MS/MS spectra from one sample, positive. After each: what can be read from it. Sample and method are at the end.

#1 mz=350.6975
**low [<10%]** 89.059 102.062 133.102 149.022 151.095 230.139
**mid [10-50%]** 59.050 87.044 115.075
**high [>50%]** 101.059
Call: By mass alone: 115.075 C6H11O2+, 101.059 C5H9O2+, 87.044 C4H7O2+, 59.050 C3H7O+. No confident formula. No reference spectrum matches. RT = 11.7 min

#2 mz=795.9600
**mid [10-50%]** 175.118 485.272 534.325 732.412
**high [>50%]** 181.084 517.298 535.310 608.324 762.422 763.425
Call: No confident formula. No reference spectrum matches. RT = 11.8 min

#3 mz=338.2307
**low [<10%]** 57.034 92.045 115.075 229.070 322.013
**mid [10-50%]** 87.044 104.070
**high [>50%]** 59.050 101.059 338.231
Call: Tentative composition C19H32NO4+. RT = 11.9 min.
Annotated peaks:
- 57.034 C3H5O+
- 59.050 C3H7O+
- 87.044 C4H7O2+
- 101.059 C5H9O2+
- 104.070 C4H10NO2+
- 115.075 C6H11O2+
- 338.231 precursor

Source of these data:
Organism: Theonella swinhoei
Instrument: Q Exactive
Strain: yellow chemotype
Study: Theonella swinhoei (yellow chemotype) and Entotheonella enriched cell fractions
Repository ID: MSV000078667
